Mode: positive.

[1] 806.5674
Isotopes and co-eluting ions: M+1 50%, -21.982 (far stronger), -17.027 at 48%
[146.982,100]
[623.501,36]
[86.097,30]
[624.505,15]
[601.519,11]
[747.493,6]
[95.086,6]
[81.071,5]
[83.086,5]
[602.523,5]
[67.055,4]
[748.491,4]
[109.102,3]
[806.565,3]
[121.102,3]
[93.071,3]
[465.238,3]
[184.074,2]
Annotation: Ion C44H82NNaO8P+, likely [M+Na]+ of C44H82NO8P; structure open. Likely class: Glycerophospholipids. Confidence 0.83. It comes off at 2018 s. CE 30.
Peak assignments: 81.071 = C6H9+; 83.086 = C6H11+; 86.097 = C5H12N+; 95.086 = C7H11+; 146.982 = C2H5NaO4P+; 806.565 = C44H82NNaO8P+ precursor

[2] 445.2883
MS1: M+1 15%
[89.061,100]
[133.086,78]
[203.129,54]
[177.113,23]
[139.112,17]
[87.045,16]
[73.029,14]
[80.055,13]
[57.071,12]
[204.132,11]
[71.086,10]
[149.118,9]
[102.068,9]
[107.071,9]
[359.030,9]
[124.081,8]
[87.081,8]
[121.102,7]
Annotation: Formula: undetermined. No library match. It comes off at 2018 s. CE 30.

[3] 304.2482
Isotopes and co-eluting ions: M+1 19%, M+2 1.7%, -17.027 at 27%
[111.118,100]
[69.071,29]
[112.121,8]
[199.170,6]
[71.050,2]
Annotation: [M+NH4]+ of C16H30O4, probably 2,2,4-Trimethyl-1,3-pentadienol diisobutyrate, CC(C)C(=O)OCC(C)(C)C(OC(=O)C(C)C)C(C)C. Likely class: Carboxylic acids and derivatives. Confidence 0.87. It comes off at 2020 s. CE 30.
Ranked candidates for C16H30O4 [M+NH4]+: 2,2,4-Trimethyl-1,3-pentadienol diisobutyrate, CC(C)C(=O)OCC(C)(C)C(OC(=O)C(C)C)C(C)C: 0.87; (3-butanoyloxy-2,2,4-trimethylpentyl) butanoate, CCCC(=O)OCC(C)(C)C(OC(=O)CCC)C(C)C: 0.04; something else: 0.09
Peak assignments: 69.071 = C5H9+; 111.118 = C8H15+; 199.170 = C12H23O2+

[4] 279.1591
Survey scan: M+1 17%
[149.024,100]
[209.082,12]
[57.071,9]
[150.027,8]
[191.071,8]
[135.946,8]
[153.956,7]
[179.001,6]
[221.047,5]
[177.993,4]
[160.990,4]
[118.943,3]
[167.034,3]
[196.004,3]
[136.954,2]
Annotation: Ion C16H23O4+, likely [M+H]+ of C16H22O4; structure open. Likely class: Benzene and substituted derivatives. Confidence 0.82. It comes off at 2028 s. CE 30.
Ranked candidates for C16H22O4 [M+H]+: Dibutyl phthalate, CCCCOC(=O)c1ccccc1C(=O)OCCCC: 0.06; Octyl hydrogen phthalate, CCCCCCCCOC(=O)c1ccccc1C(=O)O: 0.05; Diisobutyl phthalate, CC(C)COC(=O)c1ccccc1C(=O)OCC(C)C: 0.04; something else: 0.85
Peak assignments: 57.071 = C4H9+; 149.024 = C8H5O3+; 191.071 = C11H11O3+ loss of C5H12O; 209.082 = C11H13O4+ loss of C5H10

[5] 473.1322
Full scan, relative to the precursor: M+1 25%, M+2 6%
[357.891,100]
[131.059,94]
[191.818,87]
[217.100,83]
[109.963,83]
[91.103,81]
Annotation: Composition C21H26KN2O8+; not identified further. Another ion of the same compound would help confirm this. Some main peaks are unassigned, so the spectrum may be mixed. It comes off at 2029 s. CE 30.

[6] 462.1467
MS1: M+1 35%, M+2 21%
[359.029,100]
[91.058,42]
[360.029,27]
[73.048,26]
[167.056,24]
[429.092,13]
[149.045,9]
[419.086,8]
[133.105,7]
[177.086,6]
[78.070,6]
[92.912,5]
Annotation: Likely siloxane background ion. Confidence 0.95. It comes off at 2030 s. CE 30.

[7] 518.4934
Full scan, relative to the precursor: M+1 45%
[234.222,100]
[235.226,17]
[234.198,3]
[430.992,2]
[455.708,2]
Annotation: Candidate ion formulas, none certain: C34H64NO2+ (score 0.89, explains 49%). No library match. It comes off at 2030 s. CE 30.

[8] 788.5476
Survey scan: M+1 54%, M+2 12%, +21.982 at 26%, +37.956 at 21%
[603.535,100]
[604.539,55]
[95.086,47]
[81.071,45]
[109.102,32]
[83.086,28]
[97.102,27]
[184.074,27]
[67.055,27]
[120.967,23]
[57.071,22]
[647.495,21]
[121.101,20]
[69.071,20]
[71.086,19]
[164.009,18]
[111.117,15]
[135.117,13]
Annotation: Formula: undetermined. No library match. It comes off at 2032 s. CE 30.

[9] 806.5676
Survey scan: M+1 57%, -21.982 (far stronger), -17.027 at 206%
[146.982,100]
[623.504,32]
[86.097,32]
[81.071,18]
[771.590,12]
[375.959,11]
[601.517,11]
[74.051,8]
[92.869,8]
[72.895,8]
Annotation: Ion formula probably C44H82NNaO8P+. Confidence 0.63. It comes off at 2037 s. CE 30.
Peak assignments: 81.071 = C6H9+; 86.097 = C5H12N+; 146.982 = C2H5NaO4P+; 601.517 = C37H70NaO4+

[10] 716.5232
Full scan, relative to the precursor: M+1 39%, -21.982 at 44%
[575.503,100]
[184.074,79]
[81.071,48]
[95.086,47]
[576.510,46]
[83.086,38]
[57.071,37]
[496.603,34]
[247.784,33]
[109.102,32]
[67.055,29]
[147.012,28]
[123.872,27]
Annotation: Composition C39H75NO8P+; not identified further. Likely class: Glycerophospholipids. Confidence 0.95. It comes off at 2037 s. CE 30.
Peak assignments: 57.071 = C4H9+; 67.055 = C5H7+; 81.071 = C6H9+; 83.086 = C6H11+; 95.086 = C7H11+; 109.102 = C8H13+; 184.074 = C5H15NO4P+

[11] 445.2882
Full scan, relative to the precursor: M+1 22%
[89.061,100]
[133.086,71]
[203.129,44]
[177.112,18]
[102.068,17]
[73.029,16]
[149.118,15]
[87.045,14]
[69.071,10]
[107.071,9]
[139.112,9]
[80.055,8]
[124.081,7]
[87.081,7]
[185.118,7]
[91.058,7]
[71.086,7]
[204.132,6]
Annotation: Formula: undetermined. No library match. It comes off at 2046 s. CE 30.

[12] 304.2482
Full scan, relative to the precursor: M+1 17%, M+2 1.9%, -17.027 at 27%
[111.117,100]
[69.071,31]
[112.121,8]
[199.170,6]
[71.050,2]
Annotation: [M+NH4]+ of C16H30O4, probably 2,2,4-Trimethyl-1,3-pentadienol diisobutyrate, CC(C)C(=O)OCC(C)(C)C(OC(=O)C(C)C)C(C)C. Confidence 0.87. It comes off at 2056 s. CE 30.
Ranked candidates for C16H30O4 [M+NH4]+: 2,2,4-Trimethyl-1,3-pentadienol diisobutyrate, CC(C)C(=O)OCC(C)(C)C(OC(=O)C(C)C)C(C)C: 0.87; (3-butanoyloxy-2,2,4-trimethylpentyl) butanoate, CCCC(=O)OCC(C)(C)C(OC(=O)CCC)C(C)C: 0.04; something else: 0.09
Peak assignments: 69.071 = C5H9+; 111.117 = C8H15+; 199.170 = C12H23O2+

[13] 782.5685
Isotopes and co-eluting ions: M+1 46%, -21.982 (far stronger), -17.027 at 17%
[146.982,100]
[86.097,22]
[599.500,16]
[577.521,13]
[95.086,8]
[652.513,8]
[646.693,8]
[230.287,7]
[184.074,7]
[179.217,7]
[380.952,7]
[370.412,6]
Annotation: Probably PC 34:1, C42H82NO8P, as [M+Na]+. Confidence 0.89. It comes off at 2056 s. CE 30.
Peak assignments: 86.097 = C5H12N+; 95.086 = C7H11+; 146.982 = C2H5NaO4P+; 577.521 = C37H69O4+

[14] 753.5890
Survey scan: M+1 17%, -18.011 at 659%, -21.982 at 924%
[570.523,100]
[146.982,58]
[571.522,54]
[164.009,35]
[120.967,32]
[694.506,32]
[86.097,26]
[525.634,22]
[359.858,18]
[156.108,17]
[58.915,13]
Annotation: Ion C41H83N2NaO6P+, likely [M+Na]+ of C41H83N2O6P; structure open. Confidence 0.80. It comes off at 2063 s. CE 30.
Peak assignments: 86.097 = C5H12N+; 146.982 = C2H5NaO4P+; 164.009 = C2H8NNaO4P+; 570.523 = C36H69NNaO2+

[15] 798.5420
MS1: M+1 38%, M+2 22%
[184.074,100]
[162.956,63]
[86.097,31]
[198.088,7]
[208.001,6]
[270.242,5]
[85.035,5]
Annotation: Ion C42H82KNO8P+, likely [M+K]+ of C42H82NO8P; structure open. Likely class: Glycerophospholipids. Confidence 0.87. It comes off at 2065 s. CE 30.
Peak assignments: 86.097 = C5H12N+; 162.956 = C2H5KO4P+

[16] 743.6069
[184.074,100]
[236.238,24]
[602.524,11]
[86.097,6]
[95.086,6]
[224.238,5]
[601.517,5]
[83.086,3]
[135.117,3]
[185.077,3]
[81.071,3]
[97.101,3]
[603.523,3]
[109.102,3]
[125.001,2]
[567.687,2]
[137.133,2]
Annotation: Probably SM 37:2;O2, C42H83N2O6P, as [M+H]+. Confidence 0.81. The spectrum may be mixed. It comes off at 2071 s. CE 30.
Peak assignments: 86.097 = C5H12N+; 95.086 = C7H11+; 184.074 = C5H15NO4P+; 224.238 = C15H30N+; 236.238 = C16H30N+

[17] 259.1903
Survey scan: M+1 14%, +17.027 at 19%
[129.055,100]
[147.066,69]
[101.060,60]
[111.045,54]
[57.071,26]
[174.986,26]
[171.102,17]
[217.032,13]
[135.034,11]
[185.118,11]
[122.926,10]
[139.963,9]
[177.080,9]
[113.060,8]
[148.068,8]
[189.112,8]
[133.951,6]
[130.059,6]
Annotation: [M+H]+ of C14H26O4; best candidate, uncertain: dibutyladipate, CCCCOC(=O)CCCCC(=O)OCCCC. Likely class: Fatty Acyls. Confidence 0.54. It comes off at 2073 s. CE 30.
Ranked candidates for C14H26O4 [M+H]+: dibutyladipate, CCCCOC(=O)CCCCC(=O)OCCCC: 0.54; Diisobutyl adipate, CC(C)COC(=O)CCCCC(=O)OCC(C)C: 0.19; something else: 0.27
Peak assignments: 57.071 = C4H9+; 101.060 = C5H9O2+; 111.045 = C6H7O2+; 113.060 = C6H9O2+; 129.055 = C6H9O3+; 147.066 = C6H11O4+; 171.102 = C9H15O3+ loss of C5H12O; 185.118 = C10H17O3+ loss of C4H10O; 189.112 = C9H17O4+ loss of C5H10

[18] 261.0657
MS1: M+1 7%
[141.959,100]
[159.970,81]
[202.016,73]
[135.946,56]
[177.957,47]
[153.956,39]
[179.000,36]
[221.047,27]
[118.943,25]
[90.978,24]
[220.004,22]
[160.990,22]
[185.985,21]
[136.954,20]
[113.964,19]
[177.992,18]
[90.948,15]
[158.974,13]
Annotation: Reads as iron adduct ion (FeC9H19NO4+). Confidence 0.83. It comes off at 2073 s. CE 30.

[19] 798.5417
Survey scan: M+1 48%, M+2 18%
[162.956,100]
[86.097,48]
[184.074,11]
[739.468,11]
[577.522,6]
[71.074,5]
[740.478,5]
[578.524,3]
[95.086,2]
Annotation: Ion C42H82KNO8P+, likely [M+K]+ of C42H82NO8P; structure open. Likely class: Glycerophospholipids. Confidence 0.84. It comes off at 2082 s. CE 30.
Peak assignments: 86.097 = C5H12N+; 162.956 = C2H5KO4P+; 577.522 = C37H69O4+; 739.468 = C39H73KO8P+ loss of C3H9N

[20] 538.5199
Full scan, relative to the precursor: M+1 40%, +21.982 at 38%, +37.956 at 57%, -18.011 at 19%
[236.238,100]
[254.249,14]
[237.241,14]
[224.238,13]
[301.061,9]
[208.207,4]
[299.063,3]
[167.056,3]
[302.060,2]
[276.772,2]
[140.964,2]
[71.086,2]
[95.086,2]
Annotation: Tentatively the lipid Cer 34:1;O2 (C34H67NO3, [M+H]+). Confidence 0.69. It comes off at 2084 s. CE 30.
Peak assignments: 224.238 = C15H30N+; 236.238 = C16H30N+; 254.249 = C16H32NO+

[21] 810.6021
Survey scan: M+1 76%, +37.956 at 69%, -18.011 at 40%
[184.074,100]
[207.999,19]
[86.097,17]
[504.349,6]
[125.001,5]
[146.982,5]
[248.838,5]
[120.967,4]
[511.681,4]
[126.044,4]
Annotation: Ion C46H85NO8P+, likely [M+H]+ of C46H84NO8P; structure open. Likely class: Glycerophospholipids. A better scan would help confirm this. Confidence 0.86. It comes off at 2084 s. CE 30.
Peak assignments: 86.097 = C5H12N+; 125.001 = C2H6O4P+; 184.074 = C5H15NO4P+

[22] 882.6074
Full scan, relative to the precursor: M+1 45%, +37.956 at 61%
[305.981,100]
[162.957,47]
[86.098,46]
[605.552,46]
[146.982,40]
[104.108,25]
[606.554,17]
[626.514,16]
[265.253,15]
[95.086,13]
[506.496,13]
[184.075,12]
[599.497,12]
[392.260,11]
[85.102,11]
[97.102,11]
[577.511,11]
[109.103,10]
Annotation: Formula: undetermined. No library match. It comes off at 2093 s. CE 30.

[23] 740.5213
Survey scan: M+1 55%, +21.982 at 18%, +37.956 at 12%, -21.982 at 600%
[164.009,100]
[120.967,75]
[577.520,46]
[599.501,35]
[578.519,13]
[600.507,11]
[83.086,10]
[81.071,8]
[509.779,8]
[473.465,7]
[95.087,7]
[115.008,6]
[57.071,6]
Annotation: Ion C39H76NNaO8P+, likely [M+Na]+ of C39H76NO8P; structure open. Likely class: Glycerophospholipids. Confidence 0.89. It comes off at 2093 s. CE 30.
Peak assignments: 57.071 = C4H9+; 81.071 = C6H9+; 83.086 = C6H11+; 95.087 = C7H11+; 164.009 = C2H8NNaO4P+; 577.520 = C37H69O4+

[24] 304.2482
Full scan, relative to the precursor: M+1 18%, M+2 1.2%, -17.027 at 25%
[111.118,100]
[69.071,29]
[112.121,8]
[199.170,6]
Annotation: [M+NH4]+ of C16H30O4, probably 2,2,4-Trimethyl-1,3-pentadienol diisobutyrate, CC(C)C(=O)OCC(C)(C)C(OC(=O)C(C)C)C(C)C. Likely class: Carboxylic acids and derivatives. Confidence 0.87. It comes off at 2095 s. CE 30.
Ranked candidates for C16H30O4 [M+NH4]+: 2,2,4-Trimethyl-1,3-pentadienol diisobutyrate, CC(C)C(=O)OCC(C)(C)C(OC(=O)C(C)C)C(C)C: 0.87; (3-butanoyloxy-2,2,4-trimethylpentyl) butanoate, CCCC(=O)OCC(C)(C)C(OC(=O)CCC)C(C)C: 0.04; something else: 0.09
Peak assignments: 69.071 = C5H9+; 111.118 = C8H15+; 199.170 = C12H23O2+

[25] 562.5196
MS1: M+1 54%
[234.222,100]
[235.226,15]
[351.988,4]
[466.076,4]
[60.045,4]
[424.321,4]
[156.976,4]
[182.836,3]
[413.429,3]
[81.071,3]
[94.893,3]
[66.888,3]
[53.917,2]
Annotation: Tentatively the lipid Cer 36:3;O2 (C36H67NO3, [M+H]+). Confidence 0.60. It comes off at 2104 s. CE 30.
Peak assignments: 234.222 = C16H28N+

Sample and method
Organism listed for the study: Reticulitermes speratus
MS platform: Q Exactive
This injection: isolate: WMC_MT548; tissue: Worker midgut content; organism: Reticulitermes speratus
Repository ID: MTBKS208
